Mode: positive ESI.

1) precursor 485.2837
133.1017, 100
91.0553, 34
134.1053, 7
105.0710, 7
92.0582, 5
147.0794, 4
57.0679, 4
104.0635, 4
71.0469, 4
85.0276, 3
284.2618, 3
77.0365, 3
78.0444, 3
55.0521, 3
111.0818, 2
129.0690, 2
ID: [M+H]+ of C29H40O6, probably CCCc1ccc(C2OC(C(O)CO)C3OC(c4ccc(CCC)cc4)OC(CCC)C3O2)cc1. Likely class: Benzene and substituted derivatives. RT = 2.7 min.
Fragment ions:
- 91.0553 = C7H7+ benzyl/tropylium
- 105.0710 = C8H9+
- 133.1017 = C10H13+
- 147.0794 = C10H11O+
Possible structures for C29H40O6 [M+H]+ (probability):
- CCCc1ccc(C2OC(C(O)CO)C3OC(c4ccc(CCC)cc4)OC(CCC)C3O2)cc1 (85%)
- none of these (15%)

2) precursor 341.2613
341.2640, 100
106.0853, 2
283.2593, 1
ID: The ion is C18H38NaO4+. Another ion of the same compound would help confirm this. RT = 2.7 min

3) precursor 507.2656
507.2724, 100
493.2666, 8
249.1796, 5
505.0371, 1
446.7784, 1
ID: Tentative composition C29H40NaO6+. This scan alone may not settle the call. RT = 2.7 min

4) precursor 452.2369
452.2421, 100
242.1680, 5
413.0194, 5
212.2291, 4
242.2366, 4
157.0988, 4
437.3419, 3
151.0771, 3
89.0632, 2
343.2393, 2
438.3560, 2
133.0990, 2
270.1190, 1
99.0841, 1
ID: Tentative composition C27H34NO5+. This scan alone may not settle the call. RT = 2.8 min

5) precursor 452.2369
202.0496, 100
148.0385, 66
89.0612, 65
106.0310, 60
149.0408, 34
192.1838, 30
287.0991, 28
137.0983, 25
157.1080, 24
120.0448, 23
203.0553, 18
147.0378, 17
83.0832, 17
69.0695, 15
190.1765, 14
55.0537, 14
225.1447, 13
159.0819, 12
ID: Tentative composition C27H34NO5+. This scan alone may not settle the call. Much of the strong signal is not assigned to this ion. RT = 2.8 min

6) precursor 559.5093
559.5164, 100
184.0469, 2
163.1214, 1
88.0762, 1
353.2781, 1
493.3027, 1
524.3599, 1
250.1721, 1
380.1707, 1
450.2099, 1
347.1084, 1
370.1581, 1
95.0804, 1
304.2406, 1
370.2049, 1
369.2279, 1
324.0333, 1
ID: Tentative composition C34H68N2NaO2+. Another ion of the same compound would help confirm this. RT = 2.8 min

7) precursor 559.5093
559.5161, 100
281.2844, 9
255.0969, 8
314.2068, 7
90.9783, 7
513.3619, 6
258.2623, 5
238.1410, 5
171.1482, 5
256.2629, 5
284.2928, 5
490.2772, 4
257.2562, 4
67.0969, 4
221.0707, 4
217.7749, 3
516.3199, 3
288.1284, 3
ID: Tentative composition C34H68N2NaO2+. Another ion of the same compound would help confirm this. RT = 2.8 min

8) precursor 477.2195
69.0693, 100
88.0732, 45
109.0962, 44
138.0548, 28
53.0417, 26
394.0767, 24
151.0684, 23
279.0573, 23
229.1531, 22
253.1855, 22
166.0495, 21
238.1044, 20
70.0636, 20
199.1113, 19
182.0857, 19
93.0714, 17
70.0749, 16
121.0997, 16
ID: Fragments with one fitting formula: 70.0636 C4H8N+, 69.0693 C5H9+. Often a marker: 70.0636 (proline immonium); isomers are possible. RT = 2.8 min

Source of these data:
Species: Antarctic bacteria
Instrument: Agilent QTOF
Study: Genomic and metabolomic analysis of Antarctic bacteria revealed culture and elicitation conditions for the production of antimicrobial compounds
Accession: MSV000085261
